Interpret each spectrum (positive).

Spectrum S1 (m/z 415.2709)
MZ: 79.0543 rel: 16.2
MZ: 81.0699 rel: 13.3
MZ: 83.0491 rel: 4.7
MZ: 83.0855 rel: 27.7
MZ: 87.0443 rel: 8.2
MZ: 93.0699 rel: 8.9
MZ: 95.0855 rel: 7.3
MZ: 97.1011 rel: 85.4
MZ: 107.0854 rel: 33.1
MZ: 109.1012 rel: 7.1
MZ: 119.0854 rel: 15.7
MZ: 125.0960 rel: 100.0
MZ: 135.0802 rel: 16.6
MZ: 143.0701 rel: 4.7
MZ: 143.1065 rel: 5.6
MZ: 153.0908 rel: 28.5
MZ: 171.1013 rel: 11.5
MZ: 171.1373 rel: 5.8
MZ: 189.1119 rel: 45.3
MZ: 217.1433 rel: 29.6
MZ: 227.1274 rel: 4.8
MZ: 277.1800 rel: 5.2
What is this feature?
Low-mass fragments fit 171.1013 C9H15O3+, 143.1065 C8H15O2+, 119.0854 C9H11+, 109.1012 C8H13+, 107.0854 C8H11+, 97.1011 C7H13+, 95.0855 C7H11+, 93.0699 C7H9+, 87.0443 C4H7O2+, 83.0855 C6H11+, 81.0699 C6H9+, 79.0543 C6H7+. Candidate ion formulas, none certain: C21H40N2O4P+ 0.11. Retention time: 320 s.

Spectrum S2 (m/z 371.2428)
MZ: 79.0542 rel: 15.7 assignment: C6H7+
MZ: 81.0699 rel: 23.3 assignment: C6H9+
MZ: 83.0857 rel: 12.5 assignment: C6H11+
MZ: 93.0696 rel: 15.7 assignment: C7H9+
MZ: 95.0488 rel: 8.8 assignment: C6H7O+
MZ: 95.0853 rel: 38.2 assignment: C7H11+
MZ: 97.1010 rel: 18.8 assignment: C7H13+
MZ: 107.0854 rel: 14.7 assignment: C8H11+
MZ: 109.1010 rel: 100.0 assignment: C8H13+
MZ: 111.0802 rel: 6.6 assignment: C7H11O+
MZ: 119.0856 rel: 15.0 assignment: C9H11+
MZ: 121.1011 rel: 12.8
MZ: 123.0803 rel: 8.7
MZ: 125.0959 rel: 16.4
MZ: 137.0958 rel: 31.4 assignment: C9H13O+
MZ: 149.0960 rel: 6.0 assignment: C10H13O+
MZ: 155.1063 rel: 10.4 assignment: C9H15O2+
MZ: 173.1170 rel: 6.1 assignment: C9H17O3+ loss of C11H18O3
MZ: 183.1378 rel: 27.6 assignment: C11H19O2+ loss of C9H16O4
MZ: 227.1275 rel: 6.5 assignment: C12H19O4+ loss of C8H16O2
MZ: 268.2632 rel: 13.1
MZ: 371.2433 rel: 11.9 assignment: C20H35O6+ (precursor)
What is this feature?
Ion C20H35O6+, likely [M+H]+ of C20H34O6; structure open. Retention time: 321 s.
Chance of each structure for C20H34O6 [M+H]+: CCC1OC(=O)C(C)C(=O)C(C)C(O)C(C)CCC(=O)C(C)C(O)C1C: 6%; CC1CCCC2(C)OC2CCOC(=O)CC(O)C(C)(C)C(=O)C(C)C1O: 4%; CCC1OC(=O)C(C)C(O)C(C)C(=O)C(C)CC(C)C(=O)CC(O)C1C: 3%; not listed: 87%

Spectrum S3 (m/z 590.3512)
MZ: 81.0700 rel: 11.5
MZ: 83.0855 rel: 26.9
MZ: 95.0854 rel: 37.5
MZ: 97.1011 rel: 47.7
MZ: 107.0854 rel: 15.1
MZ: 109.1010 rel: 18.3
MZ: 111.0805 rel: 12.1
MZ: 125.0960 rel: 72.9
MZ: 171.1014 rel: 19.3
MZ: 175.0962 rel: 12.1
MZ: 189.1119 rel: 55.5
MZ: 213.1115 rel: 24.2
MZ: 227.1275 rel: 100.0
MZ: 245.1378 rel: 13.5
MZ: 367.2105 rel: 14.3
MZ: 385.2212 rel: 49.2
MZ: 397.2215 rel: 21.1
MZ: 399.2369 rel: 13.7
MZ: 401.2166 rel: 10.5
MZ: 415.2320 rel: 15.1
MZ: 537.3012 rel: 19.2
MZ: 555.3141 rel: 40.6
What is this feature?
Neutral losses: H2O + NH3 to 555.3141. Low-mass fragments fit 171.1014 C9H15O3+, 111.0805 C7H11O+, 109.1010 C8H13+, 107.0854 C8H11+, 97.1011 C7H13+, 95.0854 C7H11+, 83.0855 C6H11+, 81.0700 C6H9+. Candidate ion formulas, none certain: C29H52NO11+ 0.20. Retention time: 322 s.

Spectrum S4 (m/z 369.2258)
MZ: 79.0543 rel: 25.6 assignment: C6H7+
MZ: 81.0699 rel: 44.9 assignment: C6H9+
MZ: 83.0854 rel: 5.3 assignment: C6H11+
MZ: 93.0698 rel: 4.5 assignment: C7H9+
MZ: 95.0854 rel: 56.5 assignment: C7H11+
MZ: 97.1011 rel: 12.3 assignment: C7H13+
MZ: 101.0233 rel: 4.1 assignment: C4H5O3+
MZ: 105.0697 rel: 19.3 assignment: C8H9+
MZ: 107.0855 rel: 8.1 assignment: C8H11+
MZ: 109.1011 rel: 14.0 assignment: C8H13+
MZ: 119.0855 rel: 4.5 assignment: C9H11+
MZ: 123.0802 rel: 100.0
MZ: 125.0959 rel: 15.5
MZ: 127.1116 rel: 15.2 assignment: C8H15O+
MZ: 141.0907 rel: 19.2 assignment: C8H13O2+
MZ: 151.0751 rel: 8.0 assignment: C9H11O2+
MZ: 153.0910 rel: 5.6 assignment: C9H13O2+
MZ: 169.0859 rel: 6.5 assignment: C9H13O3+
MZ: 187.0964 rel: 15.5 assignment: C9H15O4+ loss of C11H18O2
MZ: 189.1118 rel: 7.6 assignment: C9H17O4+ loss of C11H16O2
MZ: 369.2259 rel: 41.3 assignment: C20H33O6+ (precursor)
What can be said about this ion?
Tentative composition C20H33O6+. This ion alone may not settle the call. Retention time: 323 s.

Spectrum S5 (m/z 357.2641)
MZ: 79.0542 rel: 30.7 assignment: C6H7+
MZ: 81.0699 rel: 52.9 assignment: C6H9+
MZ: 83.0857 rel: 41.6 assignment: C6H11+
MZ: 93.0698 rel: 31.8 assignment: C7H9+
MZ: 95.0491 rel: 20.2 assignment: C6H7O+
MZ: 95.0853 rel: 100.0 assignment: C7H11+
MZ: 97.0647 rel: 61.0 assignment: C6H9O+
MZ: 97.1010 rel: 63.8 assignment: C7H13+
MZ: 99.0803 rel: 21.8 assignment: C6H11O+
MZ: 107.0856 rel: 37.9 assignment: C8H11+
MZ: 109.1011 rel: 41.1 assignment: C8H13+
MZ: 119.0852 rel: 18.3 assignment: C9H11+
MZ: 121.1010 rel: 44.8
MZ: 123.0803 rel: 75.0
MZ: 125.0959 rel: 59.6
MZ: 131.0855 rel: 25.4 assignment: C10H11+
MZ: 135.0804 rel: 19.3
MZ: 135.1165 rel: 20.1 assignment: C10H15+
MZ: 141.0907 rel: 39.7 assignment: C8H13O2+
MZ: 149.0960 rel: 34.0 assignment: C10H13O+
MZ: 193.1218 rel: 20.2 assignment: C12H17O2+ loss of C8H20O3
MZ: 293.2093 rel: 31.4
Best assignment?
Ion C20H37O5+, likely [M+H]+ of C20H36O5; structure open. Retention time: 324 s.

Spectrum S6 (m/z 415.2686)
MZ: 79.0542 rel: 16.1 assignment: C6H7+
MZ: 81.0698 rel: 17.5 assignment: C6H9+
MZ: 83.0854 rel: 32.2 assignment: C6H11+
MZ: 91.0542 rel: 10.5 assignment: C7H7+
MZ: 93.0698 rel: 17.7 assignment: C7H9+
MZ: 95.0853 rel: 22.5 assignment: C7H11+
MZ: 97.1010 rel: 91.5 assignment: C7H13+
MZ: 105.0332 rel: 15.8 assignment: C7H5O+
MZ: 107.0854 rel: 35.9 assignment: C8H11+
MZ: 109.0646 rel: 9.2 assignment: C7H9O+
MZ: 109.1010 rel: 19.1 assignment: C8H13+
MZ: 111.0804 rel: 14.3 assignment: C7H11O+
MZ: 119.0854 rel: 100.0 assignment: C9H11+
MZ: 121.1007 rel: 9.5
MZ: 125.0959 rel: 99.6
MZ: 135.0801 rel: 18.9
MZ: 135.1160 rel: 8.8 assignment: C10H15+
MZ: 139.1116 rel: 9.0 assignment: C9H15O+
MZ: 149.0595 rel: 29.7 assignment: C9H9O2+
MZ: 153.0908 rel: 21.0 assignment: C9H13O2+
MZ: 189.1116 rel: 51.1 assignment: C9H17O4+
MZ: 217.1429 rel: 20.5 assignment: C11H21O4+ loss of C11H18O3
What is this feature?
Tentative composition C22H39O7+. This ion alone may not settle the call. Retention time: 324 s.

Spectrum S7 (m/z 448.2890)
MZ: 81.0700 rel: 10.1 assignment: C6H9+
MZ: 83.0856 rel: 16.6 assignment: C6H11+
MZ: 93.0697 rel: 10.2 assignment: C7H9+
MZ: 95.0854 rel: 85.0 assignment: C7H11+
MZ: 97.1011 rel: 38.3 assignment: C7H13+
MZ: 107.0852 rel: 21.7 assignment: C8H11+
MZ: 109.1009 rel: 19.9 assignment: C8H13+
MZ: 111.0802 rel: 13.3 assignment: C7H11O+
MZ: 125.0959 rel: 60.8
MZ: 135.0801 rel: 14.2
MZ: 141.0907 rel: 11.2 assignment: C8H13O2+
MZ: 153.0906 rel: 16.4 assignment: C9H13O2+
MZ: 157.0856 rel: 11.3 assignment: C8H13O3+
MZ: 159.1019 rel: 11.3 assignment: C8H15O3+
MZ: 171.1012 rel: 9.4 assignment: C9H15O3+
MZ: 189.1124 rel: 26.7 assignment: C9H17O4+
MZ: 215.1275 rel: 53.6 assignment: C11H19O4+
MZ: 217.1436 rel: 28.9 assignment: C11H21O4+
MZ: 227.1274 rel: 32.3 assignment: C12H19O4+
MZ: 229.1424 rel: 11.6 assignment: C12H21O4+
MZ: 273.1686 rel: 26.1 assignment: C14H25O5+ loss of C8H17NO3
MZ: 413.2524 rel: 100.0 assignment: C22H37O7+ loss of H2O + NH3
Best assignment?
Tentative composition C22H42NO8+. Retention time: 326 s.

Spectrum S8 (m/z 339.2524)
MZ: 79.0543 rel: 14.0 assignment: C6H7+
MZ: 81.0699 rel: 21.8 assignment: C6H9+
MZ: 91.0541 rel: 13.6 assignment: C7H7+
MZ: 93.0697 rel: 18.5 assignment: C7H9+
MZ: 95.0490 rel: 18.5 assignment: C6H7O+
MZ: 95.0854 rel: 33.8 assignment: C7H11+
MZ: 99.0802 rel: 25.3 assignment: C6H11O+
MZ: 107.0854 rel: 17.7 assignment: C8H11+
MZ: 109.1010 rel: 34.6 assignment: C8H13+
MZ: 119.0853 rel: 16.6 assignment: C9H11+
MZ: 121.1008 rel: 13.8
MZ: 125.0959 rel: 16.4
MZ: 133.1010 rel: 13.4
MZ: 139.1115 rel: 25.0 assignment: C9H15O+
MZ: 151.1115 rel: 40.1 assignment: C10H15O+ loss of C10H20O3
MZ: 161.0958 rel: 14.3 assignment: C11H13O+ loss of C9H22O3
MZ: 163.1113 rel: 14.6 assignment: C11H15O+ loss of C9H20O3
MZ: 177.1270 rel: 18.0 assignment: C12H17O+ loss of C8H18O3
MZ: 275.2001 rel: 37.1 assignment: C18H27O2+ loss of C2H8O2
MZ: 293.2104 rel: 100.0 assignment: C18H29O3+ loss of C2H6O
MZ: 321.2414 rel: 19.1 assignment: C20H33O3+ loss of H2O
MZ: 339.2513 rel: 22.1 assignment: C20H35O4+ (precursor)
Best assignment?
Tentatively the lipid FA 18:3;O2 ethyl ester (C20H34O4, [M+H]+). Retention time: 329 s.

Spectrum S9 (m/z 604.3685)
MZ: 79.0543 rel: 9.3 assignment: C6H7+
MZ: 81.0699 rel: 11.1 assignment: C6H9+
MZ: 83.0855 rel: 16.5 assignment: C6H11+
MZ: 93.0697 rel: 9.4 assignment: C7H9+
MZ: 95.0854 rel: 8.8 assignment: C7H11+
MZ: 97.1011 rel: 41.8 assignment: C7H13+
MZ: 107.0853 rel: 18.8 assignment: C8H11+
MZ: 109.1011 rel: 28.7 assignment: C8H13+
MZ: 125.0959 rel: 71.0
MZ: 135.0804 rel: 7.1
MZ: 153.0908 rel: 11.1 assignment: C9H13O2+
MZ: 171.1011 rel: 21.2 assignment: C9H15O3+
MZ: 189.1117 rel: 59.2 assignment: C9H17O4+
MZ: 227.1275 rel: 100.0 assignment: C12H19O4+
MZ: 245.1389 rel: 12.4 assignment: C12H21O5+
MZ: 381.2263 rel: 11.2 assignment: C21H33O6+
MZ: 397.2221 rel: 21.8 assignment: C21H33O7+
MZ: 399.2379 rel: 37.4 assignment: C21H35O7+
MZ: 415.2327 rel: 18.8 assignment: C21H35O8+ loss of C9H19NO3
MZ: 551.3210 rel: 12.8 assignment: C30H47O9+ loss of 2 H2O + NH3
MZ: 569.3311 rel: 28.7 assignment: C30H49O10+ loss of H2O + NH3
MZ: 604.3754 rel: 9.1 assignment: C30H54NO11+ (precursor)
Annotation?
Tentative composition C30H54NO11+. Retention time: 330 s.

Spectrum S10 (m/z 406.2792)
MZ: 79.0542 rel: 4.5 assignment: C6H7+
MZ: 81.0698 rel: 10.9 assignment: C6H9+
MZ: 83.0855 rel: 13.7 assignment: C6H11+
MZ: 93.0698 rel: 4.8 assignment: C7H9+
MZ: 97.1011 rel: 53.6 assignment: C7H13+
MZ: 107.0851 rel: 14.3 assignment: C8H11+
MZ: 109.1012 rel: 16.0 assignment: C8H13+
MZ: 125.0959 rel: 63.0
MZ: 127.1115 rel: 34.7 assignment: C8H15O+
MZ: 135.0802 rel: 9.5
MZ: 143.1065 rel: 4.6 assignment: C8H15O2+
MZ: 153.0907 rel: 6.8 assignment: C9H13O2+
MZ: 171.1015 rel: 17.7 assignment: C9H15O3+
MZ: 189.1117 rel: 54.5 assignment: C9H17O4+
MZ: 201.1482 rel: 61.4 assignment: C11H21O3+
MZ: 227.1275 rel: 74.5
MZ: 245.1376 rel: 33.0 assignment: C12H21O5+ loss of C8H19NO2
MZ: 371.2422 rel: 100.0 assignment: C20H35O6+ loss of H2O + NH3
What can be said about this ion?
Tentative composition C20H40NO7+. Retention time: 332 s.

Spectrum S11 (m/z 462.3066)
MZ: 81.0700 rel: 17.2 assignment: C6H9+
MZ: 83.0855 rel: 21.5 assignment: C6H11+
MZ: 95.0853 rel: 13.7 assignment: C7H11+
MZ: 97.1011 rel: 41.3 assignment: C7H13+
MZ: 107.0854 rel: 23.3 assignment: C8H11+
MZ: 109.1011 rel: 100.0 assignment: C8H13+
MZ: 119.0853 rel: 11.8 assignment: C9H11+
MZ: 125.0959 rel: 79.9
MZ: 135.0805 rel: 15.8
MZ: 153.0908 rel: 19.4 assignment: C9H13O2+
MZ: 155.1064 rel: 18.0 assignment: C9H15O2+
MZ: 171.1014 rel: 11.2 assignment: C9H15O3+
MZ: 173.1171 rel: 30.1 assignment: C9H17O3+
MZ: 181.1220 rel: 12.2 assignment: C11H17O2+
MZ: 189.1119 rel: 36.5 assignment: C9H17O4+
MZ: 201.1482 rel: 13.0 assignment: C11H21O3+
MZ: 217.1434 rel: 32.0 assignment: C11H21O4+
MZ: 227.1275 rel: 58.1 assignment: C12H19O4+
MZ: 229.1433 rel: 78.0 assignment: C12H21O4+
MZ: 273.1690 rel: 47.5 assignment: C14H25O5+ loss of C9H19NO3
MZ: 399.2372 rel: 28.3 assignment: C21H35O7+ loss of C2H9NO
MZ: 427.2678 rel: 84.5 assignment: C23H39O7+ loss of H2O + NH3
What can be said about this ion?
Ion C23H44NO8+, likely [M+NH4]+ of C23H40O8; structure open. Retention time: 333 s.

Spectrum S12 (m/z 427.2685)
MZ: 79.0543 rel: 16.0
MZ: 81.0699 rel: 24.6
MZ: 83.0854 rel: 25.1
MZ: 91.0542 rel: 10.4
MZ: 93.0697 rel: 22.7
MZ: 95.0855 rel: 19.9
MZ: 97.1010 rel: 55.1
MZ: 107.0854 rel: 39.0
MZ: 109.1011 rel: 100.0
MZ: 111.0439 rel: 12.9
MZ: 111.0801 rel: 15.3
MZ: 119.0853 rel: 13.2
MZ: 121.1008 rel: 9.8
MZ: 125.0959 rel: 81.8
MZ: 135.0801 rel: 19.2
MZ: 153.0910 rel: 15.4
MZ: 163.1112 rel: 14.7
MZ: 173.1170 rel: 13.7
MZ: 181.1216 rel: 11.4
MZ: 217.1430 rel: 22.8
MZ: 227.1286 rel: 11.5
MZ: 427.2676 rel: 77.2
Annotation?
Candidate ion formulas, none certain: C23H39O7+ 0.86. Under C23H39O7+: fragments: 217.1430 C11H21O4+, 181.1216 C11H17O2+, 173.1170 C9H17O3+, 163.1112 C11H15O+, 153.0910 C9H13O2+, 119.0853 C9H11+, 111.0801 C7H11O+, 111.0439 C6H7O2+, 109.1011 C8H13+, 107.0854 C8H11+, 97.1010 C7H13+, 95.0855 C7H11+, 93.0697 C7H9+, 91.0542 C7H7+, 83.0854 C6H11+, 81.0699 C6H9+, 79.0543 C6H7+. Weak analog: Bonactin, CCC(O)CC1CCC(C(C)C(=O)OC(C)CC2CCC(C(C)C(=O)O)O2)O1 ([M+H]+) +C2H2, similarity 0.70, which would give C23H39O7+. Retention time: 335 s.

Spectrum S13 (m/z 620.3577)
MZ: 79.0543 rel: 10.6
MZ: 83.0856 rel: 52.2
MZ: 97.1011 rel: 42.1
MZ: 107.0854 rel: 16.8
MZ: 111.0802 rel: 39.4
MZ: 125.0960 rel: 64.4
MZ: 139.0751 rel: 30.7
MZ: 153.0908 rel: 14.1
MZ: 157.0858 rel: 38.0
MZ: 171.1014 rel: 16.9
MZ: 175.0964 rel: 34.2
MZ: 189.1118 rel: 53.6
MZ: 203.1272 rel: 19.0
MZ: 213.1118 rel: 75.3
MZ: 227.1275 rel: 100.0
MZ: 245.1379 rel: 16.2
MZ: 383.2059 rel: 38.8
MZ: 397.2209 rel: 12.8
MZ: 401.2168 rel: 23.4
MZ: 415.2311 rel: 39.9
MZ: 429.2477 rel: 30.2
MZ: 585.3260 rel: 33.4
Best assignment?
Low-mass fragments fit 171.1014 C9H15O3+, 157.0858 C8H13O3+, 111.0802 C7H11O+, 107.0854 C8H11+, 97.1011 C7H13+, 83.0856 C6H11+, 79.0543 C6H7+. Retention time: 336 s.

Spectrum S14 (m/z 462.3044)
MZ: 79.0544 rel: 7.5 assignment: C6H7+
MZ: 81.0700 rel: 9.2 assignment: C6H9+
MZ: 83.0855 rel: 11.5 assignment: C6H11+
MZ: 93.0699 rel: 8.2 assignment: C7H9+
MZ: 95.0855 rel: 9.5 assignment: C7H11+
MZ: 97.1011 rel: 39.6 assignment: C7H13+
MZ: 107.0853 rel: 21.7 assignment: C8H11+
MZ: 109.1011 rel: 85.2 assignment: C8H13+
MZ: 119.0856 rel: 9.6 assignment: C9H11+
MZ: 125.0960 rel: 71.0
MZ: 135.0803 rel: 21.1
MZ: 153.0906 rel: 17.3 assignment: C9H13O2+
MZ: 155.1064 rel: 17.1 assignment: C9H15O2+
MZ: 171.1015 rel: 11.4 assignment: C9H15O3+
MZ: 171.1379 rel: 7.9 assignment: C10H19O2+
MZ: 173.1171 rel: 32.1 assignment: C9H17O3+
MZ: 189.1120 rel: 28.5 assignment: C9H17O4+
MZ: 217.1432 rel: 33.7 assignment: C11H21O4+
MZ: 227.1276 rel: 41.0 assignment: C12H19O4+
MZ: 229.1432 rel: 100.0 assignment: C12H21O4+
MZ: 273.1692 rel: 51.0 assignment: C14H25O5+ loss of C9H19NO3
MZ: 427.2682 rel: 98.7 assignment: C23H39O7+ loss of H2O + NH3
What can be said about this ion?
Ion C23H44NO8+, likely [M+NH4]+ of C23H40O8; structure open. Retention time: 337 s.

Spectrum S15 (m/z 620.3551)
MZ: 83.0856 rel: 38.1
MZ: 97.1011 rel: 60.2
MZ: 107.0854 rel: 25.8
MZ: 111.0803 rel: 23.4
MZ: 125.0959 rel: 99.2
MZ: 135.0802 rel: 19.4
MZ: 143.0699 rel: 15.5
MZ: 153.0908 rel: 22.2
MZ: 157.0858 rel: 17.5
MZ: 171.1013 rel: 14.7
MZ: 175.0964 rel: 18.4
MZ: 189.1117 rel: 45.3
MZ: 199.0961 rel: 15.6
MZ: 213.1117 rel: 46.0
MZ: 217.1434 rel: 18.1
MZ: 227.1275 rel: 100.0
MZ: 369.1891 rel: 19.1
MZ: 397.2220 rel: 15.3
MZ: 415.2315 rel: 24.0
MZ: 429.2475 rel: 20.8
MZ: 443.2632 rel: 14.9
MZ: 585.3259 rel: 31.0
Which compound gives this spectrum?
Low-mass fragments fit 171.1013 C9H15O3+, 157.0858 C8H13O3+, 143.0699 C7H11O3+, 111.0803 C7H11O+, 107.0854 C8H11+, 97.1011 C7H13+, 83.0856 C6H11+. Retention time: 338 s.

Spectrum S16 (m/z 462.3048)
MZ: 79.0542 rel: 6.0 assignment: C6H7+
MZ: 81.0698 rel: 9.8 assignment: C6H9+
MZ: 83.0854 rel: 12.0 assignment: C6H11+
MZ: 93.0696 rel: 8.0 assignment: C7H9+
MZ: 95.0854 rel: 14.3 assignment: C7H11+
MZ: 97.1011 rel: 25.4 assignment: C7H13+
MZ: 107.0853 rel: 18.4 assignment: C8H11+
MZ: 109.1009 rel: 45.1 assignment: C8H13+
MZ: 119.0854 rel: 6.8 assignment: C9H11+
MZ: 125.0958 rel: 46.0
MZ: 135.0799 rel: 9.4
MZ: 153.0907 rel: 12.7 assignment: C9H13O2+
MZ: 155.1061 rel: 13.2 assignment: C9H15O2+
MZ: 171.1012 rel: 10.1 assignment: C9H15O3+
MZ: 171.1370 rel: 5.2 assignment: C10H19O2+
MZ: 173.1169 rel: 16.8 assignment: C9H17O3+
MZ: 189.1117 rel: 16.4 assignment: C9H17O4+
MZ: 217.1429 rel: 23.3 assignment: C11H21O4+
MZ: 227.1275 rel: 32.1 assignment: C12H19O4+
MZ: 229.1428 rel: 42.9 assignment: C12H21O4+
MZ: 273.1689 rel: 20.7 assignment: C14H25O5+ loss of C9H19NO3
MZ: 427.2680 rel: 100.0 assignment: C23H39O7+ loss of H2O + NH3
What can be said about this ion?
Ion C23H44NO8+, likely [M+NH4]+ of C23H40O8; structure open. Retention time: 342 s.

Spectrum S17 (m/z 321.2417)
MZ: 79.0544 rel: 24.0 assignment: C6H7+
MZ: 81.0699 rel: 37.7 assignment: C6H9+
MZ: 93.0698 rel: 28.3 assignment: C7H9+
MZ: 95.0854 rel: 43.1 assignment: C7H11+
MZ: 97.1010 rel: 20.1 assignment: C7H13+
MZ: 105.0697 rel: 22.7 assignment: C8H9+
MZ: 107.0854 rel: 47.8 assignment: C8H11+
MZ: 109.1010 rel: 24.7 assignment: C8H13+
MZ: 119.0852 rel: 23.0 assignment: C9H11+
MZ: 121.1008 rel: 20.8
MZ: 125.0959 rel: 24.4
MZ: 133.1010 rel: 21.8
MZ: 135.0802 rel: 17.5
MZ: 135.1166 rel: 21.0 assignment: C10H15+ loss of C10H18O3
MZ: 145.1013 rel: 17.9 assignment: C11H13+ loss of C9H20O3
MZ: 147.1165 rel: 19.7 assignment: C11H15+ loss of C9H18O3
MZ: 149.0959 rel: 42.0 assignment: C10H13O+ loss of C10H20O2
MZ: 151.1117 rel: 20.8 assignment: C10H15O+ loss of C10H18O2
MZ: 217.1427 rel: 17.3
MZ: 257.1894 rel: 18.6 assignment: C18H25O+ loss of C2H8O2
MZ: 275.2002 rel: 100.0 assignment: C18H27O2+ loss of C2H6O
MZ: 321.2422 rel: 50.7 assignment: C20H33O3+ (precursor)
Which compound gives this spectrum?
Tentatively the lipid FA 18:4;O ethyl ester (C20H32O3, [M+H]+). Retention time: 346 s.

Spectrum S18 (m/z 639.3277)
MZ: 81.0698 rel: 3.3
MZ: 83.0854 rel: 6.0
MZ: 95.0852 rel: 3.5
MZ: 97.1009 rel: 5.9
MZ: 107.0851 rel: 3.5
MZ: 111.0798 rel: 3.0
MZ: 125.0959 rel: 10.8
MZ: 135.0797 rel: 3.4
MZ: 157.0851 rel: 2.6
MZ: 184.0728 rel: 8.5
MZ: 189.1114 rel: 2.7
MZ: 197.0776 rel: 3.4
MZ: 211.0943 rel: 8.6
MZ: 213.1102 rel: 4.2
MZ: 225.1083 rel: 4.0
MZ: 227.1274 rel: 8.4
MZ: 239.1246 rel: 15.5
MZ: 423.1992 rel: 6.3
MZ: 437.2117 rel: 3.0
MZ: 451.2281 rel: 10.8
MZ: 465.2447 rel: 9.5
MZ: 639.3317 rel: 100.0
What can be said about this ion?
Low-mass fragments fit 107.0851 C8H11+, 97.1009 C7H13+, 95.0852 C7H11+, 83.0854 C6H11+, 81.0698 C6H9+. Retention time: 348 s.

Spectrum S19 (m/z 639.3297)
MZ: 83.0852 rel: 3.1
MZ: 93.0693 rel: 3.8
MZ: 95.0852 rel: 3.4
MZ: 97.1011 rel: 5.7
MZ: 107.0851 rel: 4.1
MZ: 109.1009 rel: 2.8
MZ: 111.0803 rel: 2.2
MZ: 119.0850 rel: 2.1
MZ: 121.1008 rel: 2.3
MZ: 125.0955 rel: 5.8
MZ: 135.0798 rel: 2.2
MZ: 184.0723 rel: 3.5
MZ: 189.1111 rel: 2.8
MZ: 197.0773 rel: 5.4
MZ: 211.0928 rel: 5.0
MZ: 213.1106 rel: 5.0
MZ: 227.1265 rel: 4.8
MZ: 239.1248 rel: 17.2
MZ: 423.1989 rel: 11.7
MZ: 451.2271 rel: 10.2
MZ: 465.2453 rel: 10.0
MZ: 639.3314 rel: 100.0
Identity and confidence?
Low-mass fragments fit 119.0850 C9H11+, 111.0803 C7H11O+, 109.1009 C8H13+, 107.0851 C8H11+, 97.1011 C7H13+, 95.0852 C7H11+, 93.0693 C7H9+, 83.0852 C6H11+. Retention time: 349 s.

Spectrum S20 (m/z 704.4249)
MZ: 83.0855 rel: 14.4 assignment: C6H11+
MZ: 93.0697 rel: 14.6 assignment: C7H9+
MZ: 95.0854 rel: 17.2 assignment: C7H11+
MZ: 97.1012 rel: 34.8 assignment: C7H13+
MZ: 107.0853 rel: 21.0 assignment: C8H11+
MZ: 109.1010 rel: 15.4 assignment: C8H13+
MZ: 111.0437 rel: 20.1 assignment: C6H7O2+
MZ: 121.1007 rel: 12.8
MZ: 125.0959 rel: 54.6
MZ: 135.0804 rel: 12.8
MZ: 149.0230 rel: 86.2 assignment: C8H5O3+
MZ: 163.1116 rel: 25.9 assignment: C11H15O+
MZ: 175.0745 rel: 13.8 assignment: C11H11O2+
MZ: 189.1118 rel: 48.3 assignment: C9H17O4+
MZ: 191.1061 rel: 19.5 assignment: C12H15O2+
MZ: 203.0695 rel: 12.6 assignment: C12H11O3+
MZ: 227.1275 rel: 100.0 assignment: C12H19O4+
MZ: 235.0961 rel: 48.7 assignment: C13H15O4+
MZ: 397.2224 rel: 23.9
MZ: 415.2322 rel: 16.4
MZ: 449.2152 rel: 52.5
MZ: 499.2876 rel: 22.1
What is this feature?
Tentative composition C32H66NO13S+. This ion alone may not settle the call. Retention time: 353 s.

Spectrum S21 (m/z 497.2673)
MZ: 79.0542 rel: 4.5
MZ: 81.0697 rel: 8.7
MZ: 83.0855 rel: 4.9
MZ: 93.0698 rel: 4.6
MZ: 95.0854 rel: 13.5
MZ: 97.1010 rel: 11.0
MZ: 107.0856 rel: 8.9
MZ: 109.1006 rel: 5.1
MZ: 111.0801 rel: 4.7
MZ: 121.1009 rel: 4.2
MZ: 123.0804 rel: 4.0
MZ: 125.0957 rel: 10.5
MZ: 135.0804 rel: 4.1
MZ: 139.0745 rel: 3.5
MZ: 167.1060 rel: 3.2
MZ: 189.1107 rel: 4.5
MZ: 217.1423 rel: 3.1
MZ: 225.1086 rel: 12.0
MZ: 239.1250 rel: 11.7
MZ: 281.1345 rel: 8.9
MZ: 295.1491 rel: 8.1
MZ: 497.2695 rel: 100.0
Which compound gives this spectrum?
Low-mass fragments fit 111.0801 C7H11O+, 109.1006 C8H13+, 107.0856 C8H11+, 97.1010 C7H13+, 95.0854 C7H11+, 93.0698 C7H9+, 83.0855 C6H11+, 81.0697 C6H9+, 79.0542 C6H7+. Retention time: 354 s.

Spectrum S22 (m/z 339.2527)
MZ: 79.0543 rel: 19.2 assignment: C6H7+
MZ: 81.0699 rel: 30.9 assignment: C6H9+
MZ: 83.0856 rel: 29.7 assignment: C6H11+
MZ: 93.0698 rel: 26.5 assignment: C7H9+
MZ: 95.0490 rel: 28.6 assignment: C6H7O+
MZ: 95.0854 rel: 33.6 assignment: C7H11+
MZ: 97.1011 rel: 25.6 assignment: C7H13+
MZ: 99.0803 rel: 22.3 assignment: C6H11O+
MZ: 107.0854 rel: 29.5 assignment: C8H11+
MZ: 109.1011 rel: 35.1 assignment: C8H13+
MZ: 121.1009 rel: 14.6
MZ: 125.0960 rel: 27.2
MZ: 133.1010 rel: 14.4
MZ: 135.1165 rel: 17.0 assignment: C10H15+
MZ: 145.1010 rel: 15.1 assignment: C11H13+ loss of C9H22O4
MZ: 149.0960 rel: 15.1 assignment: C10H13O+ loss of C10H22O3
MZ: 151.1116 rel: 14.4 assignment: C10H15O+ loss of C10H20O3
MZ: 163.1116 rel: 45.1 assignment: C11H15O+ loss of C9H20O3
MZ: 195.1377 rel: 18.2 assignment: C12H19O2+ loss of C8H16O2
MZ: 275.2004 rel: 43.8 assignment: C18H27O2+ loss of C2H8O2
MZ: 293.2108 rel: 100.0 assignment: C18H29O3+ loss of C2H6O
MZ: 321.2416 rel: 17.7 assignment: C20H33O3+ loss of H2O
What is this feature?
Tentatively the lipid FA 18:3;O2 ethyl ester (C20H34O4, [M+H]+). Retention time: 358 s.

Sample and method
Source given for the study: Homo sapiens
Acquired on: Q Exactive
Study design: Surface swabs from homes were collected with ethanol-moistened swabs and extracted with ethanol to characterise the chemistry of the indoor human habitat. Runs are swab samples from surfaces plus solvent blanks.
Extract: ethanol
Setting: house
Material: surface swab
Title: Homechem LCMS data
Keywords: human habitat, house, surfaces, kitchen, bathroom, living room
